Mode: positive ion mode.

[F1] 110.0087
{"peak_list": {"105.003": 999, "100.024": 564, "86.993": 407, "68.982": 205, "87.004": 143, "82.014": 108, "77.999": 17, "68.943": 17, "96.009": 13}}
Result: Reads as magnesium adduct ion (MgC3H4NO2+). Retention time: 0.2 min.

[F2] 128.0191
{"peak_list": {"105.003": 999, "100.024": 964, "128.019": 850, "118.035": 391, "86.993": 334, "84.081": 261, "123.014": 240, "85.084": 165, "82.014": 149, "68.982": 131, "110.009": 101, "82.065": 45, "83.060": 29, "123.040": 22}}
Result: Reads as magnesium adduct ion (MgC3H6NO3+). Retention time: 0.3 min.

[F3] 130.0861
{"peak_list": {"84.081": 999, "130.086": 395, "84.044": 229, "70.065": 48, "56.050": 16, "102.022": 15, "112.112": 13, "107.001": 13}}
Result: Tentatively Pipecolic acid, O=C(O)C1CCCCN1 (C6H11NO2, [M+H]+). Class: Carboxylic acids and derivatives. Retention time: 0.3 min.
Peak formulas, by exact mass: 70.065 C4H8N+ (loss of C2H4O2) | 84.044 C4H6NO+ (loss of C2H6O) | 84.081 C5H10N+ (loss of CH2O2) | 130.086 precursor
Chance of each structure for C6H11NO2 [M+H]+: Pipecolic acid, O=C(O)C1CCCCN1: 70% | other: 30%

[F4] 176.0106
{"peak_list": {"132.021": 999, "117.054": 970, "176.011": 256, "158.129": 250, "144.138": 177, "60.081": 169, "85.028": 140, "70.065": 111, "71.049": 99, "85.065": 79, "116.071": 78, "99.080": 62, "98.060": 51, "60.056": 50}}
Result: Tentative composition C7H7KNO2+. This ion alone may not settle the call. Retention time: 0.3 min.

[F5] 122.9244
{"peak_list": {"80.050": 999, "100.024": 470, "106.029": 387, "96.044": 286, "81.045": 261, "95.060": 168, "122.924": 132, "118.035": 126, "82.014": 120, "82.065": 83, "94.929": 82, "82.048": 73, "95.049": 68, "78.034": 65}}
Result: No confident match or formula. Retention time: 0.3 min.

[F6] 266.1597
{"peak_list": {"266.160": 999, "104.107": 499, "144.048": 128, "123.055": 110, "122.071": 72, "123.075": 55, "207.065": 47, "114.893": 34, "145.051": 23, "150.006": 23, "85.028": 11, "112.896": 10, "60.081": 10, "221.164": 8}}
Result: Ion C11H24NO6+, likely [M]+ of C11H24NO6; structure open. Retention time: 0.3 min.
Peak formulas, by exact mass: 104.107 C5H14NO+ | 266.160 precursor
Chance of each structure for C11H24NO6 [M]+: C[N+](C)(C)CCOC1OC(CO)C(O)C(O)C1O: 52% | C[N+](C)(C)CCOCC1OC(O)C(O)C(O)C1O: 7% | C[N+](C)(C)CCOC1(CO)OC(CO)C(O)C1O (in silico): 3% | other: 38%

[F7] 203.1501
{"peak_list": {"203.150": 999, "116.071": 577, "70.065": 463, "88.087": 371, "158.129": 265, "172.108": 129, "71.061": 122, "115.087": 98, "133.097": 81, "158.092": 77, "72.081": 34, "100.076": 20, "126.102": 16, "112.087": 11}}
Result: Tentatively Symmetric dimethylarginine, CN=C(NC)NCCCC(N)C(=O)O (C8H18N4O2, [M+H]+). Retention time: 0.3 min.
Peak formulas, by exact mass: 70.065 C4H8N+ | 71.061 C3H7N2+ | 72.081 C4H10N+ | 88.087 C3H10N3+ | 115.087 C5H11N2O+ (loss of C3H8N2O) | 116.071 C5H10NO2+ (loss of C3H9N3) | 133.097 C5H13N2O2+ (loss of C3H6N2) | 158.092 C6H12N3O2+ (loss of C2H7N) | 158.129 C7H16N3O+ (loss of CH3NO) | 172.108 C7H14N3O2+ (loss of CH5N) | 203.150 precursor
Chance of each structure for C8H18N4O2 [M+H]+: Symmetric dimethylarginine, CN=C(NC)NCCCC(N)C(=O)O: 53% | N,N-dimethylarginine, [H]N=C(NCCCC(N)C(=O)O)N(C)C: 12% | other: 35%

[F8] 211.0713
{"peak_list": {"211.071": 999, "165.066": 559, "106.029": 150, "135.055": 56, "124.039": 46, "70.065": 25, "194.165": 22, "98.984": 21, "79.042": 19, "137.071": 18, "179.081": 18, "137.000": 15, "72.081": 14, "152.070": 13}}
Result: Tentatively 2-hydroxy-3-(pyridine-3-carbonylamino)propanoic acid, O=C(NCC(O)C(=O)O)c1cccnc1 (C9H10N2O4, [M+H]+). Retention time: 0.4 min.
Peak formulas, by exact mass: 70.065 C4H8N+ | 106.029 C6H4NO+ | 124.039 C6H6NO2+ (loss of C3H5NO2) | 135.055 C7H7N2O+ (loss of C2H4O3) | 165.066 C8H9N2O2+ (loss of CH2O2) | 211.071 precursor
Chance of each structure for C9H10N2O4 [M+H]+: 2-hydroxy-3-(pyridine-3-carbonylamino)propanoic acid, O=C(NCC(O)C(=O)O)c1cccnc1: 67% | other: 33%

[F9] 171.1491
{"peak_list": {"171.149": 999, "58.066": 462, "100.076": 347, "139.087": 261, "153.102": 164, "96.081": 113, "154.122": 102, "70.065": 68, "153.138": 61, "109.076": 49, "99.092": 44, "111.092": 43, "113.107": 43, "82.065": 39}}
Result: Ion C9H19N2O+, likely [M+H]+ of C9H18N2O; structure open. Retention time: 0.4 min.
Peak formulas, by exact mass: 58.066 C3H8N+ | 70.065 C4H8N+ | 82.065 C5H8N+ (loss of C4H11NO) | 96.081 C6H10N+ (loss of C3H9NO) | 99.092 C5H11N2+ (loss of C4H8O) | 100.076 C5H10NO+ (loss of C4H9N) | 109.076 C6H9N2+ (loss of C3H10O) | 111.092 C6H11N2+ (loss of C3H8O) | 113.107 C6H13N2+ (loss of C3H6O) | 153.138 C9H17N2+ (loss of H2O) | 154.122 C9H16NO+ (loss of NH3) | 171.149 precursor

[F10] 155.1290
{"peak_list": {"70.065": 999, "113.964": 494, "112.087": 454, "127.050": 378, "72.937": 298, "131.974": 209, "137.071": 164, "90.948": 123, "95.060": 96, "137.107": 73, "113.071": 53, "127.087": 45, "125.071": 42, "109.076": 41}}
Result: Ion C7H15N4+, likely [M+H]+ of C7H14N4; structure open. Retention time: 0.4 min.

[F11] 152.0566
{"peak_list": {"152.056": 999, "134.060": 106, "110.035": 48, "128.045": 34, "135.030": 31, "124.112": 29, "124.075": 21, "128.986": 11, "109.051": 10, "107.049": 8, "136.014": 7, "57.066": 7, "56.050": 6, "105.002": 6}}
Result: Composition C5H6N5O+; not identified further. Retention time: 0.4 min.

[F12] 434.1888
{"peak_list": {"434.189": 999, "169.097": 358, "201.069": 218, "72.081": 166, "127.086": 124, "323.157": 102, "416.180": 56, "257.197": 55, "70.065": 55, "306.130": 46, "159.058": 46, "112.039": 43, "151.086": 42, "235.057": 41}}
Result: Ion C17H32N5O4S2+, likely [M+H]+ of C17H31N5O4S2; structure open. Class: Carboxylic acids and derivatives. Retention time: 0.4 min.
Peak formulas, by exact mass: 70.065 C4H8N+ | 72.081 C4H10N+ | 112.039 C5H6NO2+ | 127.086 C6H11N2O+ | 151.086 C8H11N2O+ | 159.058 C6H11N2OS+ | 169.097 C8H13N2O2+ | 257.197 C12H25N4O2+ | 306.130 C12H24N3O2S2+ | 323.157 C12H27N4O2S2+ | 434.189 precursor

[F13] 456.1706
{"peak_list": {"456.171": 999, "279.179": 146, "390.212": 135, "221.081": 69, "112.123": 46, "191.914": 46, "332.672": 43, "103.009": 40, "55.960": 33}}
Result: Ion C17H31N5NaO4S2+, likely [M+Na]+ of C17H31N5O4S2; structure open. This ion alone may not settle the call. Retention time: 0.4 min.
Peak formulas, by exact mass: 279.179 C12H24N4NaO2+ | 390.212 C17H29N5NaO4+ (loss of H2S2) | 456.171 precursor

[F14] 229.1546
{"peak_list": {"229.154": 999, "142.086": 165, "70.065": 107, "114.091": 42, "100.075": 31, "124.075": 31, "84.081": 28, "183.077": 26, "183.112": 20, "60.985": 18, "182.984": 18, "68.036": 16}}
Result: Tentatively Tmap, CC(C(=O)N1CCCC1C(=O)[O-])[N+](C)(C)C (C11H21N2O3, [M]+). Class: Carboxylic acids and derivatives. Retention time: 0.4 min.
Peak formulas, by exact mass: 70.065 C4H8N+ | 84.081 C5H10N+ | 100.075 C5H10NO+ | 114.091 C6H12NO+ | 124.075 C7H10NO+ | 142.086 C7H12NO2+ (loss of C4H9NO) | 183.112 C9H15N2O2+ (loss of C2H6O) | 229.154 precursor
Chance of each structure for C11H20N2O3 [M]+: Tmap, CC(C(=O)N1CCCC1C(=O)[O-])[N+](C)(C)C: 66% | other: 34%

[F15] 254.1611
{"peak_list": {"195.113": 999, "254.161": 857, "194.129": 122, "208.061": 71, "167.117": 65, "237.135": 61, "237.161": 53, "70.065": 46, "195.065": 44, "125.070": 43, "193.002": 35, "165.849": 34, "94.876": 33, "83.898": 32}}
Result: [M+H]+ of C11H19N5O2; a weak lead is Verpacamide A, NC(N)=NCCCC1NC(=O)C2CCCN2C1=O or something close to it. Retention time: 0.5 min.
Peak formulas, by exact mass: 70.065 C4H8N+ | 125.070 C6H9N2O+ | 167.117 C9H15N2O+ (loss of C2H5N3O) | 194.129 C10H16N3O+ (loss of CH4N2O) | 195.113 C10H15N2O2+ (loss of CH5N3) | 237.135 C11H17N4O2+ (loss of NH3) | 254.161 precursor
Chance of each structure for C11H19N5O2 [M+H]+: Verpacamide A, NC(N)=NCCCC1NC(=O)C2CCCN2C1=O: 59% | other: 41%

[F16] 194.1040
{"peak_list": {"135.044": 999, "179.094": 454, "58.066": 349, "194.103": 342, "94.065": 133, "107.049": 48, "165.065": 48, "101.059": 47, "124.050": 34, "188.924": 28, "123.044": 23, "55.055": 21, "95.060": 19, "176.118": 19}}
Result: Composition C8H12N5O+; not identified further. Retention time: 0.5 min.

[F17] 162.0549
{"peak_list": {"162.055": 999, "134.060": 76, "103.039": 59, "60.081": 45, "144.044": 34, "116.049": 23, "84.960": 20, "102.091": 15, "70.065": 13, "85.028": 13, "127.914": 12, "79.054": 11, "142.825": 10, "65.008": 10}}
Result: Tentative composition C9H8NO2+. Retention time: 0.5 min.

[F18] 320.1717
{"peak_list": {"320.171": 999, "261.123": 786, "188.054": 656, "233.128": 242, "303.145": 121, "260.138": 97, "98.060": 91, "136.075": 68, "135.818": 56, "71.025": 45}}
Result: [M+H]+ of C15H21N5O3; a weak lead is N=C(N)NCCCC1NC(=O)C(Cc2ccc(O)cc2)NC1=O or something close to it. Retention time: 0.5 min.
Peak formulas, by exact mass: 98.060 C5H8NO+ | 136.075 C8H10NO+ | 233.128 C13H17N2O2+ (loss of C2H5N3O) | 261.123 C14H17N2O3+ (loss of CH5N3) | 303.145 C15H19N4O3+ (loss of NH3) | 320.171 precursor
Chance of each structure for C15H21N5O3 [M+H]+: N=C(N)NCCCC1NC(=O)C(Cc2ccc(O)cc2)NC1=O: 69% | other: 31%

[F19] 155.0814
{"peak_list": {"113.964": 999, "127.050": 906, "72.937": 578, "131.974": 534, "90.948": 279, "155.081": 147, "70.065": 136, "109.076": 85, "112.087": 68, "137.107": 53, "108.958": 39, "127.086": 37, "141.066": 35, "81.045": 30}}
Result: Reads as inorganic or metal-containing ion. Retention time: 0.5 min.

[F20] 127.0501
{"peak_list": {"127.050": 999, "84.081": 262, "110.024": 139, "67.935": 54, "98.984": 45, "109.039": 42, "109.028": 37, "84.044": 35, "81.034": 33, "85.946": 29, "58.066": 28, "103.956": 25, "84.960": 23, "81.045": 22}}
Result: Composition C5H7N2O2+; not identified further. This scan alone may not settle the call. Retention time: 0.5 min.

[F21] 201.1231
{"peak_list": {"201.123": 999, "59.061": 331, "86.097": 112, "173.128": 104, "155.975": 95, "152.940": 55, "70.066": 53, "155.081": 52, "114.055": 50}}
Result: Tentative composition C9H17N2O3+. Class: Carboxylic acids and derivatives. Retention time: 0.5 min.
Peak formulas, by exact mass: 59.061 C2H7N2+ | 70.066 C4H8N+ | 86.097 C5H12N+ | 114.055 C5H8NO2+ (loss of C4H9NO) | 155.081 C7H11N2O2+ (loss of C2H6O) | 173.128 C8H17N2O2+ (loss of CO) | 201.123 precursor
Chance of each structure for C9H16N2O3 [M+H]+: 4-butan-2-yl-2-methyl-5-oxoimidazolidine-2-carboxylic acid, CCC(C)C1NC(C)(C(=O)O)NC1=O: 16% | Cyclo-(Ile-Ser), CCC(C)C1NC(=O)C(CO)NC1=O: 15% | 5-butan-2-yl-6-oxopiperazine-2-carboxylic acid, CCC(C)C1NCC(C(=O)O)NC1=O: 9% | 5-butyl-6-oxopiperazine-2-carboxylic acid, CCCCC1NCC(C(=O)O)NC1=O: 5% | other: 55%

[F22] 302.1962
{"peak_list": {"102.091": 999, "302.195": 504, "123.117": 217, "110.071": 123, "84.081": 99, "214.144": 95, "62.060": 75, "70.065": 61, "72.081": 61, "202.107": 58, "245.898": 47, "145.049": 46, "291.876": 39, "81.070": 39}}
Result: Tentatively CC1(C)CC(OC(=O)CCC(=O)O)CC(C)(C)N1CCO (C15H27NO5, [M+H]+). Retention time: 0.5 min.
Peak formulas, by exact mass: 62.060 C2H8NO+ | 70.065 C4H8N+ | 72.081 C4H10N+ | 84.081 C5H10N+ | 102.091 C5H12NO+ | 123.117 C9H15+ | 145.049 C6H9O4+ | 202.107 C9H16NO4+ | 214.144 C11H20NO3+ (loss of C4H8O2) | 302.195 precursor
Chance of each structure for C15H27NO5 [M+H]+: CC1(C)CC(OC(=O)CCC(=O)O)CC(C)(C)N1CCO: 61% | CC1(C)CC(O)CC(C)(C)N1CCOC(=O)CCC(=O)O: 5% | CCON1C(C)(C)CC(OC(=O)CCC(=O)O)CC1(C)C: 4% | CC(O)N1C(C)(C)CC(OC(=O)CCC(=O)O)CC1(C)C: 3% | other: 27%

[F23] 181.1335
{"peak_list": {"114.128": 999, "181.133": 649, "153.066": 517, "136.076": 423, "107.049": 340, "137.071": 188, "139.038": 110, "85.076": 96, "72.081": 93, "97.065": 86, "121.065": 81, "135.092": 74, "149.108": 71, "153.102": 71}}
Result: Ion C10H17N2O+, likely [M+H]+ of C10H16N2O; structure open. Retention time: 0.5 min.
Peak formulas, by exact mass: 72.081 C4H10N+ | 85.076 C4H9N2+ (loss of C6H8O) | 97.065 C6H9O+ (loss of C4H8N2) | 107.049 C7H7O+ (loss of C3H10N2) | 114.128 C7H16N+ (loss of C3HNO) | 121.065 C8H9O+ (loss of C2H8N2) | 135.092 C8H11N2+ (loss of C2H6O) | 136.076 C8H10NO+ (loss of C2H7N) | 137.071 C7H9N2O+ (loss of C3H8) | 149.108 C9H13N2+ (loss of CH4O) | 153.102 C8H13N2O+ (loss of C2H4) | 181.133 precursor

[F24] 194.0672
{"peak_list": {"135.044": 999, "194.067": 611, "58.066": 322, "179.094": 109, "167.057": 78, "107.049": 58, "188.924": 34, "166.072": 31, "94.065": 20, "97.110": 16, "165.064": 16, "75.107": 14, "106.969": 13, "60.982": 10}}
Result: Tentative composition C7H8N5O2+. This ion alone may not settle the call. Retention time: 0.6 min.

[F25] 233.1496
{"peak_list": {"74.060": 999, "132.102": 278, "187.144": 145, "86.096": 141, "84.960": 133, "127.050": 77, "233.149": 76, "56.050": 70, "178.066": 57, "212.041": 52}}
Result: Ion C10H21N2O4+, likely [M+H]+ of C10H20N2O4; structure open. Class: Carboxylic acids and derivatives. Retention time: 0.6 min.
Peak formulas, by exact mass: 56.050 C3H6N+ | 74.060 C3H8NO+ | 86.096 C5H12N+ | 127.050 C5H7N2O2+ | 132.102 C6H14NO2+ | 187.144 C9H19N2O2+ (loss of CH2O2) | 233.149 precursor
Chance of each structure for C10H20N2O4 [M+H]+: Threonylleucine, CC(C)CC(NC(=O)C(N)C(C)O)C(=O)O: 30% | Thr-Ile, CCC(C)C(NC(=O)C(N)C(C)O)C(=O)O: 10% | other: 60%

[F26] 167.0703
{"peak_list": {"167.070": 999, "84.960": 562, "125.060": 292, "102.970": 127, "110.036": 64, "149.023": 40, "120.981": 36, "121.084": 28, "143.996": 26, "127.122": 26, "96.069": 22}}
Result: Ion C9H11O3+, likely [M+H]+ of C9H10O3; structure open. Retention time: 0.6 min.

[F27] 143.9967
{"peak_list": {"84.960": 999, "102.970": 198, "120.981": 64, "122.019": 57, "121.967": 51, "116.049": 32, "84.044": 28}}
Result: Reads as inorganic or metal-containing ion. Retention time: 0.6 min.

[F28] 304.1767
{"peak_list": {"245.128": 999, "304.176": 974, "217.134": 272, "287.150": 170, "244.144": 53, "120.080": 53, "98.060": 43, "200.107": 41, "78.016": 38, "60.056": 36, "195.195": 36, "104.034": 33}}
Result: Likely N=C(N)NCCCC1NC(=O)C(Cc2ccccc2)NC1=O or a close isomer (C15H21N5O2, [M+H]+). Retention time: 0.7 min.
Peak formulas, by exact mass: 98.060 C5H8NO+ | 120.080 C8H10N+ | 200.107 C13H14NO+ | 217.134 C13H17N2O+ (loss of C2H5N3O) | 244.144 C14H18N3O+ (loss of CH4N2O) | 245.128 C14H17N2O2+ (loss of CH5N3) | 287.150 C15H19N4O2+ (loss of NH3) | 304.176 precursor
Chance of each structure for C15H21N5O2 [M+H]+: N=C(N)NCCCC1NC(=O)C(Cc2ccccc2)NC1=O: 74% | other: 26%

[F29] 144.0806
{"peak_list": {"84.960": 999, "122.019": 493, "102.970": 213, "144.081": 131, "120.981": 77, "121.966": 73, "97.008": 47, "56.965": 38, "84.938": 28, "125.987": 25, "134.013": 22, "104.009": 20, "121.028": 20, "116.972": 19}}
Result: Tentative composition C10H10N+. This scan alone may not settle the call. Much of the strong signal is not assigned to this ion. Retention time: 0.8 min.

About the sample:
Source given for the study: environmental samples
Instrument: Q Exactive
Method: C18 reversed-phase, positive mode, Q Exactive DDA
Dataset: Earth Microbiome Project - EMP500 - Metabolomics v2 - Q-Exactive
